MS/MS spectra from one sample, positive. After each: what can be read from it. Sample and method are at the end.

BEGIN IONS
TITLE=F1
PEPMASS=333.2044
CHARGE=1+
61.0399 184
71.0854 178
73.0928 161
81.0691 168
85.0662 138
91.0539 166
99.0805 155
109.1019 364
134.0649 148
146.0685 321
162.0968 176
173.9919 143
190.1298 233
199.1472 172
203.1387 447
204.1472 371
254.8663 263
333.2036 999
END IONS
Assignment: Best ion formula, uncertain: C18H30NaO4+. The call may need more than this one scan.

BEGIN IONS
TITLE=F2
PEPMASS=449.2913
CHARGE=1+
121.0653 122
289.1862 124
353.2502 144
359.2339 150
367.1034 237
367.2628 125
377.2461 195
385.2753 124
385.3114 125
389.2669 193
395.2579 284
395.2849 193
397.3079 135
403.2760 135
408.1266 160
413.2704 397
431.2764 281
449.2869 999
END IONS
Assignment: Best ion formula, uncertain: C26H41O6+.

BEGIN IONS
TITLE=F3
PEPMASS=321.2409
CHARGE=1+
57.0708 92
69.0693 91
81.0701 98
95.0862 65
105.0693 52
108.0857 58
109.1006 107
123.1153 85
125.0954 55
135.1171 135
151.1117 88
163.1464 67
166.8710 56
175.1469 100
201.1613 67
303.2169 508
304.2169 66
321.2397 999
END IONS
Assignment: Best ion formula, uncertain: C18H34NaO3+. The call may need more than this one scan.

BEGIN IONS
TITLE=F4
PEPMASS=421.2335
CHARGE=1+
81.0697 21 C6H9+
85.0644 23 C5H9O+
95.0848 23 C7H11+
135.0846 17
135.1187 22
146.9816 230 C2H5NaO4P+
168.9917 17
187.1449 21
199.1066 18
203.0435 30 C6H13NaO4P+
221.0537 75 C6H15NaO5P+
242.0733 18
305.0714 18
321.1431 481 C12H27NaO6P+
322.1536 37
363.1437 23
375.1846 21
421.2325 999 C18H39NaO7P+ precursor
END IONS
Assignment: [M+Na]+ of C18H39O7P; best candidate, uncertain: Tri(butoxyethyl)phosphate, CCCCOCCOP(=O)(OCCOCCCC)OCCOCCCC.
Possible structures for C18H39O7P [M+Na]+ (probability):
  0.68 Tri(butoxyethyl)phosphate, CCCCOCCOP(=O)(OCCOCCCC)OCCOCCCC
  0.32 none of these

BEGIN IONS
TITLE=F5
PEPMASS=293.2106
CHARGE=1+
55.0548 372 C4H7+
67.0545 880 C5H7+
69.0696 365 C5H9+
79.0548 303 C6H7+
81.0698 999 C6H9+
91.0539 504 C7H7+
93.0693 745 C7H9+
95.0855 613 C7H11+
107.0844 365
121.1006 427 C9H13+
133.1007 828 C10H13+
135.1166 734 C10H15+
147.1160 533 C11H15+
149.0228 847
159.1165 565 C12H15+
163.1113 303 C11H15O+
177.1272 412 C12H17O+
275.1996 478 C18H27O2+ (loss of H2O)
END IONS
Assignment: Ion formula C18H29O3+; adduct and structure open. This scan alone may not settle the call.

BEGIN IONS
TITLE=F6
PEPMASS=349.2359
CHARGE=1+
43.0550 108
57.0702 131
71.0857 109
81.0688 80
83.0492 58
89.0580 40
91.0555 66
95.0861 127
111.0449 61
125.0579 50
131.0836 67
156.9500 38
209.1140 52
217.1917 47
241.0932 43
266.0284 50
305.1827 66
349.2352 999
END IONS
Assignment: Fragments with one fitting formula: 95.0861 C7H11+, 83.0492 C5H7O+, 71.0857 C5H11+, 57.0702 C4H9+.

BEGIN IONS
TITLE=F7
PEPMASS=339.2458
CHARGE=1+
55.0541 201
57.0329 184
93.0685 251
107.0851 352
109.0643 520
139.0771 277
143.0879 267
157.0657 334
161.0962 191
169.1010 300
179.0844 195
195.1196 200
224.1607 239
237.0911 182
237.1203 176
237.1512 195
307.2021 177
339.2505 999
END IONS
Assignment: Fragments with one fitting formula: 107.0851 C8H11+, 57.0329 C3H5O+, 55.0541 C4H7+.

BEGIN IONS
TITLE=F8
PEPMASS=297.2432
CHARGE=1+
43.0547 999 C3H7+
55.0544 221 C4H7+
57.0698 183 C4H9+
67.0542 307 C5H7+
69.0702 391 C5H9+
71.0854 705 C5H11+
81.0698 443 C6H9+
83.0861 215 C6H11+
95.0855 380 C7H11+
97.1010 204 C7H13+
99.0802 499 C6H11O+
105.0699 199 C8H9+
121.1005 153 C9H13+
131.0851 156 C10H11+
147.1174 376 C11H15+
163.1469 161
265.0177 191
281.0508 710
END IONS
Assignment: C18H33O3+; most likely C18H32O3 as [M+H]+. No structure assigned.

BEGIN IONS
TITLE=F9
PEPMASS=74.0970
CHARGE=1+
42.0338 138
44.0499 516 C2H6N+ (loss of C2H6)
45.0567 22
46.0656 999 C2H8N+ (loss of C2H4)
46.1227 19
46.4968 48
57.0695 123 C4H9+ (loss of NH3)
74.0976 235
END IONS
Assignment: Ion formula C4H12N+; adduct and structure open. Likely class: Organonitrogen compounds.

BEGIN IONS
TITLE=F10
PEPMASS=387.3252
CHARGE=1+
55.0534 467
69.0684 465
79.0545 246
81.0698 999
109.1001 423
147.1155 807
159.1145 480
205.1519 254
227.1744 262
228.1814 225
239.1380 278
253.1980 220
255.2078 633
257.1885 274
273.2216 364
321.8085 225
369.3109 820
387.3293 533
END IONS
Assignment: Best ion formula, uncertain: C26H43O2+.

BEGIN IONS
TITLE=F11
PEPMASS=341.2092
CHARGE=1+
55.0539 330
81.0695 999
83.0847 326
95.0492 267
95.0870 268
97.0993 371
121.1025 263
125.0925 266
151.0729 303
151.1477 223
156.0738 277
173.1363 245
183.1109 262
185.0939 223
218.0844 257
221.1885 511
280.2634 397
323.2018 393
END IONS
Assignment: Best ion formula, uncertain: C20H30NaO3+.

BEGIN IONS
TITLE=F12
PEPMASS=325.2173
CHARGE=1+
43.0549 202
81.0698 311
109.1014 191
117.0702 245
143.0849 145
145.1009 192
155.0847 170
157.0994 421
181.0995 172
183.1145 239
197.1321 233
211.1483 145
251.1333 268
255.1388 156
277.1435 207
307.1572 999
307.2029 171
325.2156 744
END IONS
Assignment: Ion formula C22H29O2+; adduct and structure open.

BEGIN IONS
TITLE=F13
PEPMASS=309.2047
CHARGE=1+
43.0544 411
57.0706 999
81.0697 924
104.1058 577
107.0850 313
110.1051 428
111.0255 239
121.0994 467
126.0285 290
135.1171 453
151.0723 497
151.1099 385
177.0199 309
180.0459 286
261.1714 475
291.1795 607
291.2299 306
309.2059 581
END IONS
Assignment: Fragments with one fitting formula: 135.1171 C10H15+, 107.0850 C8H11+, 81.0697 C6H9+, 43.0544 C3H7+.

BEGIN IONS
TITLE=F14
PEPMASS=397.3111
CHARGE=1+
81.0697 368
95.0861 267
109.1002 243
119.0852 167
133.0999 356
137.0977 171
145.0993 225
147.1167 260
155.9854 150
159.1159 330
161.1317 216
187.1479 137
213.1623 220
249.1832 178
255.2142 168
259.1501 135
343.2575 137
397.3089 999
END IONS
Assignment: Ion formula C27H41O2+; adduct and structure open.

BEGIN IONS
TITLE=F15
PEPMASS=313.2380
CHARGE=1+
55.0544 222 C4H7+
67.0542 182 C5H7+
69.0696 272 C5H9+
81.0693 275 C6H9+
91.0541 480 C7H7+
93.0683 149
95.0858 303 C7H11+
97.1010 350 C7H13+
107.0860 305 C8H11+
109.0999 293
121.1012 165 C9H13+
123.1172 199 C9H15+
125.0966 151 C8H13O+
135.1169 159 C10H15+
161.1317 177 C12H17+
175.1473 188
251.2001 187 C16H27O2+ (loss of C2H6O2)
277.2165 999 C18H29O2+ (loss of 2 H2O)
END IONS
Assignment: Ion formula C18H33O4+; adduct and structure open. Likely class: Fatty Acyls.

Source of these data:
Organism: Homo sapiens
Mass spectrometer: 6545 Q-TOF LC/MS
Study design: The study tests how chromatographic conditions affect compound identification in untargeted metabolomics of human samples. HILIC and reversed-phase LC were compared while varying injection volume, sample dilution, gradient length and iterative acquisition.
Dose: 40 uL injection
Dataset: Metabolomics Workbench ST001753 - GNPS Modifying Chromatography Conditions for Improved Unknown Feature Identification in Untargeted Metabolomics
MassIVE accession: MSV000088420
